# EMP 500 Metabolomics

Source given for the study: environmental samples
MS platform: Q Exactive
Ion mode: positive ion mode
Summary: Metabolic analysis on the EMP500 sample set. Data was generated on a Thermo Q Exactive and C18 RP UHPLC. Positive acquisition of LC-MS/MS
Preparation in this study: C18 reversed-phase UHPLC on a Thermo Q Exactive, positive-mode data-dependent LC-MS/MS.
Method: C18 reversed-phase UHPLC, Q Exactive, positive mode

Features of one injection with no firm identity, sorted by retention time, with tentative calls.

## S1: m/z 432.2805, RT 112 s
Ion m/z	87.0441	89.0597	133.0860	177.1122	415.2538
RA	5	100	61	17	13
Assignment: Likely Nonaethylene glycol, OCCOCCOCCOCCOCCOCCOCCOCCOCCO (C18H38O10, [M+NH4]+). Class: Organooxygen compounds.
Annotated peaks: 415.2538 C18H39O10+ | 177.1122 C8H17O4+ (piece *CCOCCOCCOCCO) | 133.0860 C6H13O3+ (piece *CCOCCOCCO) | 89.0597 C4H9O2+ (piece *CCOCCO) | 87.0441 C4H7O2+
Possible structures for C18H38O10 [M+NH4]+ (probability): Nonaethylene glycol, OCCOCCOCCOCCOCCOCCOCCOCCOCCO (0.88) | not listed (0.12)

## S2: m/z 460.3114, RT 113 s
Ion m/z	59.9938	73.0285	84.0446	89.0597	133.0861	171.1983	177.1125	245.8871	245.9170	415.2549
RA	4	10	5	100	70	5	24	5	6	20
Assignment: Tentatively PEG-10EO, CCOCCOCCOCCOCCOCCOCCOCCOCCOCCO (C20H42O10, [M+NH4]+). Class: Organooxygen compounds.
Annotated peaks: 415.2549 C18H39O10+ | 177.1125 C8H17O4+ | 133.0861 C6H13O3+ | 89.0597 C4H9O2+ | 73.0285 C3H5O2+
Possible structures for C20H42O10 [M+NH4]+ (probability): PEG-10EO, CCOCCOCCOCCOCCOCCOCCOCCOCCOCCO (0.52) | not listed (0.48)

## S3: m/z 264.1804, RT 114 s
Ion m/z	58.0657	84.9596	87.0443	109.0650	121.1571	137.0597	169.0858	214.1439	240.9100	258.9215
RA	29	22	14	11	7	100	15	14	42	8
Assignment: Ion C12H26NO5+, likely [M+H]+ of C12H25NO5; structure open. Class: Carboxylic acids and derivatives. A better scan would help confirm this.
Annotated peaks: 214.1439 C11H20NO3+ | 169.0858 C9H13O3+ | 137.0597 C8H9O2+ | 109.0650 C7H9O+ | 87.0443 C4H7O2+ | 58.0657 C3H8N+
Possible structures for C12H25NO5 [M+H]+ (probability): CCCCCC(NCC(O)C(O)CO)C(=O)OC (in silico) (0.13) | not listed (0.87)

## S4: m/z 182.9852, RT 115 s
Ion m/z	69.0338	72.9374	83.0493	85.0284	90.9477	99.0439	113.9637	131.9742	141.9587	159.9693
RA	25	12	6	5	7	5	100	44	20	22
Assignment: Likely inorganic or metal-containing ion.

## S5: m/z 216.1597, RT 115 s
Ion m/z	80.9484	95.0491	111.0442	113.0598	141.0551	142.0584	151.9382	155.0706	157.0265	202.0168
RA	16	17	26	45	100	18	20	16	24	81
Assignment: Tentative composition C11H22NO3+. Some main peaks are unassigned, so the spectrum may be mixed.

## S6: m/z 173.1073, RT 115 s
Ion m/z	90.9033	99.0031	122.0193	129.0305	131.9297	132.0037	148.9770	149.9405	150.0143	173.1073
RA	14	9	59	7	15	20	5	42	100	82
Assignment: Tentative composition C11H13N2+. A better scan would help confirm this. Some main peaks are unassigned, so the spectrum may be mixed.

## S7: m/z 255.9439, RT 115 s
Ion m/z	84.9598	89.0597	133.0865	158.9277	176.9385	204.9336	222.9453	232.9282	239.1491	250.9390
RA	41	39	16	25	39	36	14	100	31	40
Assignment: Likely inorganic or metal-containing ion.

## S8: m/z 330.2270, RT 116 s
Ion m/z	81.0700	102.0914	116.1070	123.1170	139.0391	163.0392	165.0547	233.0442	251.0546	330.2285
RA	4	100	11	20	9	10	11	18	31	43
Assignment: Tentative composition C17H32NO5+. A better scan would help confirm this.
Annotated peaks: 330.2285 C17H32NO5+ precursor | 165.0547 C9H9O3+ | 163.0392 C9H7O3+ | 139.0391 C7H7O3+ | 123.1170 C9H15+ | 116.1070 C6H14NO+ | 102.0914 C5H12NO+
Possible structures (probability): Arteether, CCOC1OC2OC3(C)CCC4C(C)CCC(C1C)C24OO3 as [M+NH4]+ (0.07) | 2-[(10-methoxy-10-oxodecanoyl)amino]-4-methylpentanoic acid, COC(=O)CCCCCCCCC(=O)NC(CC(C)C)C(=O)O as [M+H]+ (0.03) | not listed (0.90)

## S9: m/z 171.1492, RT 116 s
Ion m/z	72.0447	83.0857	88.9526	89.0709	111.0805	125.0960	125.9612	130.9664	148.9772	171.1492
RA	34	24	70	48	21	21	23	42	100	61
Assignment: Tentative composition C9H19N2O+. Some main peaks are unassigned, so the spectrum may be mixed.

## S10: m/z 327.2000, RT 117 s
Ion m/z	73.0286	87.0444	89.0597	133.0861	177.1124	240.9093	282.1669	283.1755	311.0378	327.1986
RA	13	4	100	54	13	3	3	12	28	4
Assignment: Likely heptaethylene glycol, OCCOCCOCCOCCOCCOCCOCCO (C14H30O8, [M+H]+). Class: Organooxygen compounds.
Annotated peaks: 327.1986 C14H31O8+ precursor | 283.1755 C12H27O7+ | 177.1124 C8H17O4+ (piece *CCOCCOCCOCCO) | 133.0861 C6H13O3+ (piece *CCOCCOCCO) | 89.0597 C4H9O2+ (piece *CCOCCO) | 87.0444 C4H7O2+ | 73.0286 C3H5O2+
Possible structures for C14H30O8 [M+H]+ (probability): heptaethylene glycol, OCCOCCOCCOCCOCCOCCOCCO (0.73) | not listed (0.27)

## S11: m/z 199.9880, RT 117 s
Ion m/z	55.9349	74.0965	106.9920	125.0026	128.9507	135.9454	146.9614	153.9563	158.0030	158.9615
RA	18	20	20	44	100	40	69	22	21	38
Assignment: Probably not a sample metabolite as such: iron adduct ion, FeC5H8N2O3+.

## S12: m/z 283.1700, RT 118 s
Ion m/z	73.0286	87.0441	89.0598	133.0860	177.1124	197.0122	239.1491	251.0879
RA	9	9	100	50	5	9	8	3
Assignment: Low-mass fragments fit 89.0598 C4H9O2+, 87.0441 C4H7O2+, 73.0286 C3H5O2+.

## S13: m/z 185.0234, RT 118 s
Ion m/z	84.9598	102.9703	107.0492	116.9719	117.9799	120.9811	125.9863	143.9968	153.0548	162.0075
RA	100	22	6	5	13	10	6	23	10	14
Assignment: Probably not a sample metabolite as such: calcium adduct ion, CaC5H9N2O3+.

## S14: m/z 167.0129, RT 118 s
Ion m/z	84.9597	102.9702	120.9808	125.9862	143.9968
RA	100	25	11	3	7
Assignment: Likely inorganic or metal-containing ion.

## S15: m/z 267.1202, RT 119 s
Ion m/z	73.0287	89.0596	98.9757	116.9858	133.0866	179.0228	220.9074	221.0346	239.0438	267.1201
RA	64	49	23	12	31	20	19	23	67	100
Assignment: Tentative composition C12H20NaO5+. A better scan would help confirm this.

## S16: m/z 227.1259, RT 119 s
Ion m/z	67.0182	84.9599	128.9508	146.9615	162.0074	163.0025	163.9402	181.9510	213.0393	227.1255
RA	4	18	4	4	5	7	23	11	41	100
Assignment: Likely inorganic or metal-containing ion. A better scan would help confirm this.

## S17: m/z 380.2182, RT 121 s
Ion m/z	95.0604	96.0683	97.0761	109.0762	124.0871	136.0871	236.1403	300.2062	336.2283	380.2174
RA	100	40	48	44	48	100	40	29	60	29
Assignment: Tentative composition C19H30N3O5+.
Annotated peaks: 380.2174 C19H30N3O5+ precursor | 336.2283 C18H30N3O3+ | 300.2062 C18H26N3O+ | 236.1403 C12H18N3O2+ | 136.0871 C7H10N3+ | 124.0871 C6H10N3+ | 109.0762 C6H9N2+ | 97.0761 C5H9N2+ | 95.0604 C5H7N2+

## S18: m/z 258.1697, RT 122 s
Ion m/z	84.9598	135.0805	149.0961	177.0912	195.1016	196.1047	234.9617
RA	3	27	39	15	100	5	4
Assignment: Ion C13H24NO4+, likely [M+NH4]+ of C13H20O4; structure open.
Annotated peaks: 195.1016 C11H15O3+ | 177.0912 C11H13O2+ | 149.0961 C10H13O+ | 135.0805 C9H11O+

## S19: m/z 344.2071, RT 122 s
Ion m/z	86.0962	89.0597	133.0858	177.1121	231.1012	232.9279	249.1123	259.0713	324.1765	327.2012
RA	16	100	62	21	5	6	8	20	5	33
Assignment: Tentative composition C17H30NO6+.
Annotated peaks: 249.1123 C14H17O4+ | 231.1012 C14H15O3+ | 177.1121 C8H17O4+ | 133.0858 C6H13O3+ | 89.0597 C4H9O2+ | 86.0962 C5H12N+

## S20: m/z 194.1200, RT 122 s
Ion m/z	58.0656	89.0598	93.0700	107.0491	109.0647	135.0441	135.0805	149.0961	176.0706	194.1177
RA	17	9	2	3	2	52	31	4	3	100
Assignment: Ion C11H16NO2+, likely [M+H]+ of C11H15NO2; structure open.
Annotated peaks: 194.1177 C11H16NO2+ precursor | 149.0961 C10H13O+ | 135.0805 C9H11O+ | 135.0441 C8H7O2+ | 109.0647 C7H9O+ | 107.0491 C7H7O+ | 93.0700 C7H9+ | 58.0656 C3H8N+
Possible structures for C11H15NO2 [M+H]+ (probability): Butyl 4-aminobenzoate, CCCCOC(=O)c1ccc(N)cc1 (0.20) | pentyl pyridine-4-carboxylate, CCCCCOC(=O)c1ccncc1 (0.04) | not listed (0.76)

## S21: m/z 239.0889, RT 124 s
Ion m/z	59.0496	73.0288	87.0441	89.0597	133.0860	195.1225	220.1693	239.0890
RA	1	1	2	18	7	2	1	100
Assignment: Tentatively Lactone G (AA-DEG), O=C1CCCCC(=O)OCCOCCO1 (C10H16O5, [M+Na]+). Another ion of the same compound would help confirm this.
Annotated peaks: 239.0890 C10H16NaO5+ precursor | 133.0860 C6H13O3+ | 89.0597 C4H9O2+ | 87.0441 C4H7O2+ | 73.0288 C3H5O2+ | 59.0496 C3H7O+

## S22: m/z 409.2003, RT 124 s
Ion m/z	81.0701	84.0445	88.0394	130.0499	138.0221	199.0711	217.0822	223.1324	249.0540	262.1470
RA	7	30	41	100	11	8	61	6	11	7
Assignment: Ion C17H33N2O7S+, likely [M+H]+ of C17H32N2O7S; structure open. Class: Carboxylic acids and derivatives.
Annotated peaks: 262.1470 C12H24NO3S+ | 249.0540 C8H13N2O5S+ | 223.1324 C13H19O3+ | 217.0822 C8H13N2O5+ | 199.0711 C8H11N2O4+ | 138.0221 C3H8NO3S+ | 130.0499 C5H8NO3+ | 88.0394 C3H6NO2+ | 84.0445 C4H6NO+ | 81.0701 C6H9+

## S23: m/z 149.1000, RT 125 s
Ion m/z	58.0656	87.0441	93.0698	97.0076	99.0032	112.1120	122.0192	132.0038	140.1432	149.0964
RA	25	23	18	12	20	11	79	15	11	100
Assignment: Tentative composition C7H17OS+. A better scan would help confirm this. Some main peaks are unassigned, so the spectrum may be mixed.

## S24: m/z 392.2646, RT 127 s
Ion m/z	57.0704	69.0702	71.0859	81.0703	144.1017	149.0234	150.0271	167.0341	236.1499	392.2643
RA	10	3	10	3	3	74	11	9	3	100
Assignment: Tentative composition C19H38NO7+. This spectrum alone may not be enough to confirm it.
Annotated peaks: 392.2643 C19H38NO7+ precursor | 167.0341 C8H7O4+ | 149.0234 C8H5O3+ | 81.0703 C6H9+ | 71.0859 C5H11+ | 69.0702 C5H9+ | 57.0704 C4H9+

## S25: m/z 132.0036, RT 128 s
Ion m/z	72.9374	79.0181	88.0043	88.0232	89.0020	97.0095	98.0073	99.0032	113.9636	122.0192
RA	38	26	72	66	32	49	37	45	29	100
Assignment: Unknown.

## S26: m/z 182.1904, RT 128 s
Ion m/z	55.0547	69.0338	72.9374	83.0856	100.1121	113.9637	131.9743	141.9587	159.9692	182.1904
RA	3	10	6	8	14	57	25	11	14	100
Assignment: Tentative composition C12H24N+. Some main peaks are unassigned, so the spectrum may be mixed.

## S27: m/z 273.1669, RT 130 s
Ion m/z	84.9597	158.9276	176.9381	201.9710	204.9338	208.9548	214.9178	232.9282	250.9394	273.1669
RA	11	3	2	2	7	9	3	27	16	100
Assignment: Likely inorganic or metal-containing ion.

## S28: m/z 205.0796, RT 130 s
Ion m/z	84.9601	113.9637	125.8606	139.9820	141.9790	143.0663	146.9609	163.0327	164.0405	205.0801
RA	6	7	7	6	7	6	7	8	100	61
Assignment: Ion C11H13N2S+, likely [M+H]+ of C11H12N2S; structure open. A better scan would help confirm this.
Annotated peaks: 205.0801 C11H13N2S+ precursor | 164.0405 C8H8N2S+• | 163.0327 C8H7N2S+

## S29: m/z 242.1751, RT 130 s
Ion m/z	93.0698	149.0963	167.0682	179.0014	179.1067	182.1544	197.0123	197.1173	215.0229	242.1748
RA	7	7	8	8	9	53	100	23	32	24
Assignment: Tentative composition C13H24NO3+. A better scan would help confirm this. Some main peaks are unassigned, so the spectrum may be mixed.

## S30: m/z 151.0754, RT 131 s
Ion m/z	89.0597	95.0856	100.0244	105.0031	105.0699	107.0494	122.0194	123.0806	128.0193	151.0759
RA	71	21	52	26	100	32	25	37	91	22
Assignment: Ion C9H11O2+, likely [M+H]+ of C9H10O2; structure open.

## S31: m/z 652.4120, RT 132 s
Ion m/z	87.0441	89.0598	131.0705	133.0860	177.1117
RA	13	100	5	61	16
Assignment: Likely HO-PEG14-OH, OCCOCCOCCOCCOCCOCCOCCOCCOCCOCCOCCOCCOCCOCCO (C28H58O15, [M+NH4]+). Class: Organooxygen compounds.
Annotated peaks: 177.1117 C8H17O4+ (piece *CCOCCOCCOCCO) | 133.0860 C6H13O3+ (piece *CCOCCOCCO) | 131.0705 C6H11O3+ | 89.0598 C4H9O2+ (piece *CCOCCO) | 87.0441 C4H7O2+
Possible structures for C28H58O15 [M+NH4]+ (probability): HO-PEG14-OH, OCCOCCOCCOCCOCCOCCOCCOCCOCCOCCOCCOCCOCCOCCO (0.86) | not listed (0.14)

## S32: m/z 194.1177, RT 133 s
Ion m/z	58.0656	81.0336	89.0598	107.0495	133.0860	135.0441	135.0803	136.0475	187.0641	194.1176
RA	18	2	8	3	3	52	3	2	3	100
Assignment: Ion C11H16NO2+, likely [M]+ of C11H16NO2; structure open.
Annotated peaks: 194.1176 C11H16NO2+ precursor | 135.0803 C9H11O+ | 135.0441 C8H7O2+ | 107.0495 C7H7O+ | 58.0656 C3H8N+
Possible structures for C11H16NO2 [M]+ (probability): (4-carboxyphenyl)methyl-trimethylazanium, C[N+](C)(C)Cc1ccc(C(=O)O)cc1 (0.57) | (3-carboxyphenyl)methyl-trimethylazanium, C[N+](C)(C)Cc1cccc(C(=O)O)c1 (0.06) | not listed (0.37)

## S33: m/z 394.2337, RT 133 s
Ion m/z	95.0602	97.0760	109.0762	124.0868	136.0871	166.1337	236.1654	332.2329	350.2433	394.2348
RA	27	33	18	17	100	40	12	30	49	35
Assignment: Tentative composition C20H32N3O5+. A better scan would help confirm this.
Annotated peaks: 394.2348 C20H32N3O5+ precursor | 350.2433 C19H32N3O3+ | 332.2329 C19H30N3O2+ | 236.1654 C14H22NO2+ | 166.1337 C9H16N3+ | 136.0871 C7H10N3+ | 124.0868 C6H10N3+ | 109.0762 C6H9N2+ | 97.0760 C5H9N2+ | 95.0602 C5H7N2+

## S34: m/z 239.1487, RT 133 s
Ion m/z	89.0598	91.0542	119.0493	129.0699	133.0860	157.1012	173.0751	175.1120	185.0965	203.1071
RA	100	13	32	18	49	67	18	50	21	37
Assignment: Tentative composition C10H23O6+. A better scan would help confirm this.
